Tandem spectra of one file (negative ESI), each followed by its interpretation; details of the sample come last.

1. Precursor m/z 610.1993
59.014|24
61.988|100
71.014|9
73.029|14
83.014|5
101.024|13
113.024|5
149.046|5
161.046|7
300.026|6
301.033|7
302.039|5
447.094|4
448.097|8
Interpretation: By mass alone: 113.024 C5H5O3-, 101.024 C4H5O3-, 73.029 C3H5O2-, 71.014 C3H3O2-, 59.014 C2H3O2-. Formula: undetermined. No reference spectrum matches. Energy setting: 27.5.

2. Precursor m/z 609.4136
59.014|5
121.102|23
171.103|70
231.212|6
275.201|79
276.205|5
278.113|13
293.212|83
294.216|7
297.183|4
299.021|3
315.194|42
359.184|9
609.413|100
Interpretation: By mass alone: 121.102 C9H13-, 59.014 C2H3O2-. Formula: undetermined. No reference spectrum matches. Energy setting: 27.5.

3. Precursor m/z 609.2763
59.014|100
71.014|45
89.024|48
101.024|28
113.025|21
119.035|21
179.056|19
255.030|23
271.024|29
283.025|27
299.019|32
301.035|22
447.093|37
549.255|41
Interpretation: C27H45O15-; most likely C25H42O13 as [M+CH3COO]-. No structure assigned. Energy setting: 27.5.
Fragment ions: 59.014 C2H3O2- | 71.014 C3H3O2- | 89.024 C3H5O3- | 101.024 C4H5O3- | 113.025 C5H5O3- | 119.035 C4H7O4- | 179.056 C6H11O6- | 549.255 C25H41O13- loss of C2H4O2

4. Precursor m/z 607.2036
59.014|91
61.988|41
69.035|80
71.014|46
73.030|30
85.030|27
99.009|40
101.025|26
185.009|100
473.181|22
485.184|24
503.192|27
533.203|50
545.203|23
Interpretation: By mass alone: 101.025 C4H5O3-, 99.009 C4H3O3-, 85.030 C4H5O2-, 73.030 C3H5O2-, 71.014 C3H3O2-, 69.035 C4H5O-, 59.014 C2H3O2-. Formula: undetermined. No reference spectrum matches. Energy setting: 27.5.

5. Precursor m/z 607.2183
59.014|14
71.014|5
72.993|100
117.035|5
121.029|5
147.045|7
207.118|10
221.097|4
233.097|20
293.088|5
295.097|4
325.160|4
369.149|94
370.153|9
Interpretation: By mass alone: 72.993 C2HO3-, 59.014 C2H3O2-. Formula: undetermined. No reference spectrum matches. Energy setting: 27.5.

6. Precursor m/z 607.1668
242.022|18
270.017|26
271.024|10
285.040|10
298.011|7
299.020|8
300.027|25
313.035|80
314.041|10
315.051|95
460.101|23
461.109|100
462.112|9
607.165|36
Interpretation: Likely Isorhamnetin-3,7-dirhamnoside, COc1cc(-c2oc3cc(OC4OC(C)C(O)C(O)C4O)cc(O)c3c(=O)c2OC2OC(C)C(O)C(O)C2O)ccc1O or a close isomer (C28H32O15, [M-H]-). Energy setting: 27.5.
Fragment ions: 285.040 C15H9O6- | 300.027 C15H8O7-• | 313.035 C16H9O7- | 315.051 C16H11O7- | 460.101 C22H20O11-• | 461.109 C22H21O11- | 607.165 C28H31O15- precursor
Candidates for C28H32O15 [M-H]-, with the chance of each: COc1ccc(-c2oc3cc(OC4OC(C)C(O)C(O)C4O)cc(O)c3c(=O)c2OC2OC(C)C(O)C(O)C2O)cc1O (0.07) | Isorhamnetin-3,7-dirhamnoside, COc1cc(-c2oc3cc(OC4OC(C)C(O)C(O)C4O)cc(O)c3c(=O)c2OC2OC(C)C(O)C(O)C2O)ccc1O (0.06) | other (0.87)

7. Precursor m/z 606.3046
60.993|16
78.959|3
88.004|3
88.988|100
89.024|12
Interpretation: Formula candidates: C28H49NO11P- (score 0.78, explains 96%). The first would be C28H50NO11P as [M-H]-. If C28H49NO11P-: fragment formulas: 89.024 C3H5O3-, 88.988 C2HO4-, 60.993 CHO3-. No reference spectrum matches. Energy setting: 27.5.

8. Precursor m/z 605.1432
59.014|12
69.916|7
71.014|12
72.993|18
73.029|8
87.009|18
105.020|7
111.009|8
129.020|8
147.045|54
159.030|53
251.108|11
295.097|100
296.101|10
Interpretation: By mass alone: 111.009 C5H3O3-, 105.020 C3H5O4-, 87.009 C3H3O3-, 73.029 C3H5O2-, 72.993 C2HO3-, 71.014 C3H3O2-, 59.014 C2H3O2-. Formula candidates: C18H29N4O19- (score 0.15, explains 92%). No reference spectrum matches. Energy setting: 27.5.

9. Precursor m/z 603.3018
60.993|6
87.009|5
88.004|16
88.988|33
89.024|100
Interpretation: By mass alone: 89.024 C3H5O3-, 87.009 C3H3O3-. Possible markers: 89.024 (lactate). Formula: undetermined. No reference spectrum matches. Energy setting: 27.5.

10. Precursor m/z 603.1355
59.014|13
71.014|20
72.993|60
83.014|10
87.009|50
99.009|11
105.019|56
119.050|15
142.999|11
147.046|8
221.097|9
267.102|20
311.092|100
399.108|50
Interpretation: Ion formula probably C28H27O15-. Energy setting: 27.5.
Fragment ions: 59.014 C2H3O2- | 71.014 C3H3O2- | 72.993 C2HO3- | 83.014 C4H3O2- | 87.009 C3H3O3- | 99.009 C4H3O3- | 105.019 C3H5O4- | 119.050 C8H7O- | 142.999 C5H3O5- | 147.046 C9H7O2- | 267.102 C17H15O3- | 311.092 C18H15O5- | 399.108 C21H19O8-

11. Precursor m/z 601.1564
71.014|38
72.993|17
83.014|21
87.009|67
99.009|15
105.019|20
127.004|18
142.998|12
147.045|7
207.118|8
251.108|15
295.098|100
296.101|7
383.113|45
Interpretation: By mass alone: 142.998 C5H3O5-, 127.004 C5H3O4-, 105.019 C3H5O4-, 99.009 C4H3O3-, 87.009 C3H3O3-, 83.014 C4H3O2-, 72.993 C2HO3-, 71.014 C3H3O2-. Formula: undetermined. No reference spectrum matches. Energy setting: 27.5.

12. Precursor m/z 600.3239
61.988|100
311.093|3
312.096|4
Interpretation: Formula candidates: C26H50NO14- (score 0.85, explains 94%). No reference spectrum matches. Energy setting: 27.5.

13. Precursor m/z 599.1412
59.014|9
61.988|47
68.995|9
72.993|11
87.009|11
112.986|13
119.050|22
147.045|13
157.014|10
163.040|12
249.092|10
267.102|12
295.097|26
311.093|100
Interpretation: By mass alone: 87.009 C3H3O3-, 72.993 C2HO3-, 59.014 C2H3O2-. Formula: undetermined. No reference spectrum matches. Energy setting: 27.5.

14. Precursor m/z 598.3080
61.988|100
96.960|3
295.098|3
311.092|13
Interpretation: Formula candidates: C27H52NO9S2- (score 0.43, explains 100%). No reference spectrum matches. Energy setting: 27.5.

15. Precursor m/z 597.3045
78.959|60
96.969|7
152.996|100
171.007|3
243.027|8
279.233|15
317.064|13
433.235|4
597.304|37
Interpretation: Probably LPI 18:1, C27H51O12P, as [M-H]-. Energy setting: 27.5.
Fragment ions: 78.959 O3P- | 96.969 H2O4P- | 152.996 C3H6O5P- | 317.064 C9H18O10P- | 597.304 C27H50O12P- precursor

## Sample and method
Study organism: Euonymus alatus
MS platform: Q Exactive
Title: Reference metabolome of Euonymus alatus, several tissues, redundant spectra removed
